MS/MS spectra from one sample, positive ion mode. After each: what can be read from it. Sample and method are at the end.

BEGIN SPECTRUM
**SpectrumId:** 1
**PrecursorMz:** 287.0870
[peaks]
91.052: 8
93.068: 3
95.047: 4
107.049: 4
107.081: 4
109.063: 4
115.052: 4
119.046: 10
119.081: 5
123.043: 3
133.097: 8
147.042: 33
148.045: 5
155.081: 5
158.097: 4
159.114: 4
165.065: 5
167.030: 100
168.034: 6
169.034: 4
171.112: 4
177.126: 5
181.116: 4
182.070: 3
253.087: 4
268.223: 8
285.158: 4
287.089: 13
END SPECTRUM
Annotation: Ranked ion formulas (unconfirmed): C11H15N2O7+ 0.39. Observed at 229 s.

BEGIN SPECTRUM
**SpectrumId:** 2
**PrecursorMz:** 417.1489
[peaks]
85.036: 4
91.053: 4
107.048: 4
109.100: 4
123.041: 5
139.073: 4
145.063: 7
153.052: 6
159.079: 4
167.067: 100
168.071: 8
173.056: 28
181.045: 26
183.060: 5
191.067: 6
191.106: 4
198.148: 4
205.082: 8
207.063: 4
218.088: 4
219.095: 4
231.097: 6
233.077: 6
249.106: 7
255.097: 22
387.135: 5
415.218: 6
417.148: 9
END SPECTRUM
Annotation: Neutral losses: C6H10O5 to 255.097. Ranked ion formulas (unconfirmed): C15H26N2NaO10+ 0.10. Observed at 235 s.

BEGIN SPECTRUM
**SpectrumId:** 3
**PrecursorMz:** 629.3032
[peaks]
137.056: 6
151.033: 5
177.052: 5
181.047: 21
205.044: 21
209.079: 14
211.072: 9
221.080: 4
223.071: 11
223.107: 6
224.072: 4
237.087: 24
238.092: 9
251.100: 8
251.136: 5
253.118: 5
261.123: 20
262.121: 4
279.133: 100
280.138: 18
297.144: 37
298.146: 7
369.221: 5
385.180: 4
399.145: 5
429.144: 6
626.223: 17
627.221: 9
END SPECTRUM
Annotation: Ion formula probably C38H45O8+. This scan alone may not settle the call. Some main peaks are unassigned, so the spectrum may be mixed. Observed at 230 s.

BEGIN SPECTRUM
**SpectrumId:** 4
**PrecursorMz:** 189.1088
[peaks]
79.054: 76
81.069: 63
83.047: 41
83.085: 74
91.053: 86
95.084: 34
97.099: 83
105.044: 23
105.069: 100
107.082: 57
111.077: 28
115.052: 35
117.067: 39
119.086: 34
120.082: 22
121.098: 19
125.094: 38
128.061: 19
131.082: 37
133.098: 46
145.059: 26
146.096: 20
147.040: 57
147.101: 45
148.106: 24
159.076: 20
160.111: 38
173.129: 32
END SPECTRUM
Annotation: Not annotated. Observed at 220 s.

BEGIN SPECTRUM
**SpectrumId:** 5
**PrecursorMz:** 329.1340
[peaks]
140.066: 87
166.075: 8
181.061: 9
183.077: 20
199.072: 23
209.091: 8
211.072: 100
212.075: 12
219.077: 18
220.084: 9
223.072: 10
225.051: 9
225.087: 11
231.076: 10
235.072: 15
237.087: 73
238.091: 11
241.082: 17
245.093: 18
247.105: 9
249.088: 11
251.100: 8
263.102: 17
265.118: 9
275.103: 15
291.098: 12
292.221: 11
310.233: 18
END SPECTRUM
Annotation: Neutral losses: 3 H2O to 275.103, C6H10O4 to 183.077. Observed at 220 s.

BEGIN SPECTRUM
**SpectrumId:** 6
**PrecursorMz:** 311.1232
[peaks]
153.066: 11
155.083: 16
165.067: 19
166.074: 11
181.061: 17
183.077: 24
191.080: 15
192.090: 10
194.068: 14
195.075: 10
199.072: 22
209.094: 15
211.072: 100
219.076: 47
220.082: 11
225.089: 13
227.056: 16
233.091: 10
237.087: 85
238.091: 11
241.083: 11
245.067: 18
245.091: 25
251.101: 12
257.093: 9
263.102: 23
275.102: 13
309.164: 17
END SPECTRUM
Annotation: Neutral losses: 2 H2O to 275.102, C2H4O2 to 251.101, C6H10O4 to 165.067. Ranked ion formulas (unconfirmed): C14H19N2O6+ 0.38. Observed at 220 s.

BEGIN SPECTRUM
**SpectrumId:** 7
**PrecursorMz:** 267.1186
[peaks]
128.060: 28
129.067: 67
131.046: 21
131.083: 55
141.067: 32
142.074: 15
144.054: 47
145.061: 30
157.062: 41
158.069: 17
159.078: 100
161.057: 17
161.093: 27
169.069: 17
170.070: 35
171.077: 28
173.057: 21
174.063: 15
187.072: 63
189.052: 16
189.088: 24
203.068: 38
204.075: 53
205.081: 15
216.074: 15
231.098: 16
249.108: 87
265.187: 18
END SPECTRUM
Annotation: Neutral losses: H2O to 249.108, 2 H2O to 231.098. Ranked ion formulas (unconfirmed): C9H19N2O7+ 0.45; C12H20NaO5+ 0.16. Observed at 210 s.

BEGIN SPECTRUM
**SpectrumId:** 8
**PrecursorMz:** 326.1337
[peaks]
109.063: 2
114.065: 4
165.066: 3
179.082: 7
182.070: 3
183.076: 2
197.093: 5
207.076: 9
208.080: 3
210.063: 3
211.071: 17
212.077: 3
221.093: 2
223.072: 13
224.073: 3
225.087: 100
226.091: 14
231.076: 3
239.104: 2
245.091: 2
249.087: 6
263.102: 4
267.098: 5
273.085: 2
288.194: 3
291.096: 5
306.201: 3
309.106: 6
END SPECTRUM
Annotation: Ranked ion formulas (unconfirmed): C14H20N3O6+ 0.57. Top candidate: [M+H]+ of C14H19N3O6. If C14H20N3O6+: main product ions: 309.106 C14H17N2O6+, 291.096 C14H15N2O5+, 267.098 C12H15N2O5+, 249.087 C12H13N2O4+, 225.087 C10H13N2O4+, 223.072 C10H11N2O4+, 211.071 C9H11N2O4+, 207.076 C10H11N2O3+, 197.093 C9H13N2O3+, 179.082 C9H11N2O2+. Observed at 213 s.

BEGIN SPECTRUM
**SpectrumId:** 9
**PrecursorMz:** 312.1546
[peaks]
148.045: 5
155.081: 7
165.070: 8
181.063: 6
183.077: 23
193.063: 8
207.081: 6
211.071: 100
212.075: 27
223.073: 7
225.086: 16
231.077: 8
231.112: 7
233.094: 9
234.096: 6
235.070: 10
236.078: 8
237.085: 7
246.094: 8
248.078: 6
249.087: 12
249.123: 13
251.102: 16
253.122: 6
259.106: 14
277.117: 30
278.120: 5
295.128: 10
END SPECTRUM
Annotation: Neutral losses: NH3 to 295.128, H2O + NH3 to 277.117. Ranked ion formulas (unconfirmed): C14H22N3O5+ 0.67. Top candidate: [M+H]+ of C14H21N3O5. If C14H22N3O5+: fragment formulas: 295.128 C14H19N2O5+, 277.117 C14H17N2O4+, 259.106 C14H15N2O3+, 251.102 C12H15N2O4+, 249.123 C13H17N2O3+, 249.087 C12H13N2O4+, 237.085 C11H13N2O4+, 235.070 C11H11N2O4+, 233.094 C12H13N2O3+, 231.112 C13H15N2O2+, 231.077 C12H11N2O3+, 225.086 C10H13N2O4+, 223.073 C10H11N2O4+, 211.071 C9H11N2O4+, 183.077 C8H11N2O3+, 165.070 C13H9+, 155.081 C7H11N2O2+. Observed at 225 s.

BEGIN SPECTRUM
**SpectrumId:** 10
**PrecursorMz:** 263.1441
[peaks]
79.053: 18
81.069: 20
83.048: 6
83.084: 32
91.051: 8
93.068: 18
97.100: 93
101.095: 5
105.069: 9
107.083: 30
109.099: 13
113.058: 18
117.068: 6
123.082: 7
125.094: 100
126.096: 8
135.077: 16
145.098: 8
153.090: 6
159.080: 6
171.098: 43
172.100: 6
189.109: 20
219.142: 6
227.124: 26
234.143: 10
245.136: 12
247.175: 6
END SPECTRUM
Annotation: Neutral losses: 2 H2O to 227.124. Small ions: 97.100 C7H13+, 83.084 C6H11+. Observed at 215 s.

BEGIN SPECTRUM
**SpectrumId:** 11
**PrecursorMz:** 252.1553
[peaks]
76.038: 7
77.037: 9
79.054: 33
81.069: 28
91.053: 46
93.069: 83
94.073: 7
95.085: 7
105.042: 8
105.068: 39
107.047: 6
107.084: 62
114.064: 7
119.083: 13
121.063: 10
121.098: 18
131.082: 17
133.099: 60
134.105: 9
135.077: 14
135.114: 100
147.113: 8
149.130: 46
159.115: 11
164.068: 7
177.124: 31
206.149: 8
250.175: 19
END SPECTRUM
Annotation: Neutral losses: C2H5NO2 to 177.124. Small ions: 76.038 C2H6NO2+. Ranked ion formulas (unconfirmed): C9H22N3O5+ 0.15. Observed at 224 s.

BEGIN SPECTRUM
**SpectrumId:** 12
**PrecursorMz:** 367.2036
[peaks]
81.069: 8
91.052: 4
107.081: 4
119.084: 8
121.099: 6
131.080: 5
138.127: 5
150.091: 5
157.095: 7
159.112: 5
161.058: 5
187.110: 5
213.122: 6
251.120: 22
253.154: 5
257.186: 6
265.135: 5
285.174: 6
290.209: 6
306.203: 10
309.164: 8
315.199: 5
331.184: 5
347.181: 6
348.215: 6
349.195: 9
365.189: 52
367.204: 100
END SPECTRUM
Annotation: Neutral losses: H2O to 349.195, 2 H2O to 331.184. Ranked ion formulas (unconfirmed): C19H31N2O3S+ 0.14. Observed at 236 s.

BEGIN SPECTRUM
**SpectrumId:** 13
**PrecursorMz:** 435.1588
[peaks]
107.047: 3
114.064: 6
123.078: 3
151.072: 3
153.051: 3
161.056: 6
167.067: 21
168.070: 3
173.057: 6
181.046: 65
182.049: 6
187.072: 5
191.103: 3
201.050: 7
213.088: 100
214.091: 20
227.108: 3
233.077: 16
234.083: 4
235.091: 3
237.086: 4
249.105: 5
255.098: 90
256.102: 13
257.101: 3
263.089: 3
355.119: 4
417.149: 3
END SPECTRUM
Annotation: Neutral losses: C6H12O6 to 255.098. Ranked ion formulas (unconfirmed): C21H27N2O6S+ 0.22. Observed at 234 s.

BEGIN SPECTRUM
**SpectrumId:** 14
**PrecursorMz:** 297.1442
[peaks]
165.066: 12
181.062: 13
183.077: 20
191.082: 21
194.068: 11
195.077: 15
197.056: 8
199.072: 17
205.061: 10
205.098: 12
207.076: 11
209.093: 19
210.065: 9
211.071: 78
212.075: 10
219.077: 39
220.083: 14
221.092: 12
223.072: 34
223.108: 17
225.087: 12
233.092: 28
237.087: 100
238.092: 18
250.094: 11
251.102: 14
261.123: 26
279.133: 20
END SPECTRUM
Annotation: Ion formula probably C14H21N2O5+. The call may need more than this one scan. Confidence 0.58. Observed at 229 s.
Peak formulas, by exact mass: m/z 165.066 C8H9N2O2+; m/z 181.062 C8H9N2O3+; m/z 183.077 C8H11N2O3+; m/z 191.082 C10H11N2O2+; m/z 195.077 C9H11N2O3+; m/z 197.056 C8H9N2O4+; m/z 199.072 C8H11N2O4+; m/z 205.098 C11H13N2O2+; m/z 207.076 C10H11N2O3+; m/z 209.093 C10H13N2O3+; m/z 211.071 C9H11N2O4+; m/z 219.077 C11H11N2O3+; m/z 221.092 C11H13N2O3+; m/z 223.072 C10H11N2O4+; m/z 223.108 C11H15N2O3+; m/z 225.087 C10H13N2O4+; m/z 233.092 C12H13N2O3+; m/z 237.087 C11H13N2O4+; m/z 251.102 C12H15N2O4+; m/z 261.123 C14H17N2O3+; m/z 279.133 C14H19N2O4+

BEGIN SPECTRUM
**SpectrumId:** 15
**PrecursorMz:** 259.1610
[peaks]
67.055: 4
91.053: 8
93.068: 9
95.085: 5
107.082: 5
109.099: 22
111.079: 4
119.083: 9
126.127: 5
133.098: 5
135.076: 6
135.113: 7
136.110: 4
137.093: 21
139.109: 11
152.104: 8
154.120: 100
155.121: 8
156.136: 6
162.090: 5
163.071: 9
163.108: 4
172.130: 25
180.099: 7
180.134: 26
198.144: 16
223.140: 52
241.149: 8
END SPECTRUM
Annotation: Neutral losses: 2 H2O to 223.140. Observed at 213 s.

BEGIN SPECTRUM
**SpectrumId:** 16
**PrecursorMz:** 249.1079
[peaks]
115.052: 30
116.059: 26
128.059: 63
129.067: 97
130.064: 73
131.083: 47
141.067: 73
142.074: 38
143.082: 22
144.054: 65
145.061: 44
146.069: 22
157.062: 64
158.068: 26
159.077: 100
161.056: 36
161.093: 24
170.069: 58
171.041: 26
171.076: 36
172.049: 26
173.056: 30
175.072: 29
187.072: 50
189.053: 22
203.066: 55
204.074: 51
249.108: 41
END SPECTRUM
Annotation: Neutral losses: C2H6O to 203.066. Ranked ion formulas (unconfirmed): C9H17N2O6+ 0.81. Top candidate: [M+H]+ of C9H16N2O6. If C9H17N2O6+: main product ions: 203.066 C7H11N2O5+, 187.072 C7H11N2O4+, 175.072 C6H11N2O4+, 173.056 C6H9N2O4+, 171.076 C7H11N2O3+, 171.041 C6H7N2O4+, 161.093 C6H13N2O3+, 161.056 C5H9N2O4+, 159.077 C6H11N2O3+, 157.062 C6H9N2O3+, 145.061 C5H9N2O3+, 143.082 C6H11N2O2+, 141.067 C6H9N2O2+, 129.067 C5H9N2O2+, 115.052 C4H7N2O2+. Observed at 206 s.

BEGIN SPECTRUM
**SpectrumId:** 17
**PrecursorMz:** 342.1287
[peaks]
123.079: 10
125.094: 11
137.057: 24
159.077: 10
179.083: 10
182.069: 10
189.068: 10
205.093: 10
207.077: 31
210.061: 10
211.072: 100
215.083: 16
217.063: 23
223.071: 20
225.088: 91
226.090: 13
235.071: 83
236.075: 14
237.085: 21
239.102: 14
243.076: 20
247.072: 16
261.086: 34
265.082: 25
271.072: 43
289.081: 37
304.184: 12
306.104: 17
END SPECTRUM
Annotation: Ranked ion formulas (unconfirmed): C14H20N3O7+ 0.21; C12H25NO8P+ 0.09. Observed at 207 s.

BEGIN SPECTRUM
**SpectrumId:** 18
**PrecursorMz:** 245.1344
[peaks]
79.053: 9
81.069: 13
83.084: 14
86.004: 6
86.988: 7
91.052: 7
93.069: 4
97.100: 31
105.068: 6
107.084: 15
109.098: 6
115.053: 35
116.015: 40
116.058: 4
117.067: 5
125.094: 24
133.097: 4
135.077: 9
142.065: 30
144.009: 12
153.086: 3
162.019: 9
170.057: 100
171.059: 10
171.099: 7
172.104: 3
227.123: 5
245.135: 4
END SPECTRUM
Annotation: Small ions: 83.084 C6H11+. Observed at 215 s.

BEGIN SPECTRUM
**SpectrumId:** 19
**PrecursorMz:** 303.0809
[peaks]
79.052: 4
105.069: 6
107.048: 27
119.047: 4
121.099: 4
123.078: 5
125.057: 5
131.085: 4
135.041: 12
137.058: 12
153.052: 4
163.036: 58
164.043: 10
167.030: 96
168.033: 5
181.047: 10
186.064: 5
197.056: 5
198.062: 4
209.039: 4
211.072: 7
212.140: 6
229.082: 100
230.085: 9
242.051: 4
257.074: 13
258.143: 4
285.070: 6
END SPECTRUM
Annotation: Neutral losses: CH2O2 to 257.074, C2H2O3 to 229.082. Ranked ion formulas (unconfirmed): C11H15N2O8+ 0.76. Top candidate: [M+H]+ of C11H14N2O8. If C11H15N2O8+: fragments: 285.070 C11H13N2O7+, 257.074 C10H13N2O6+, 229.082 C9H13N2O5+, 211.072 C9H11N2O4+, 197.056 C8H9N2O4+, 167.030 C3H7N2O6+, 163.036 C4H7N2O5+, 153.052 C3H9N2O5+, 137.058 C8H9O2+, 135.041 C3H7N2O4+, 125.057 C2H9N2O4+, 123.078 C3H11N2O3+, 107.048 C7H7O+, 105.069 C8H9+. Observed at 212 s.

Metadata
Organism or sample type: Mus musculus
MS platform: maXis
Preparation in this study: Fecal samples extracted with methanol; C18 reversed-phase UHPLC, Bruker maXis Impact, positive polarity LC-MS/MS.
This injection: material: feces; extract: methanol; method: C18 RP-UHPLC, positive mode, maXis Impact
Data set: SEED Mouse Fecal
Keywords: mouse, fecal, SEED
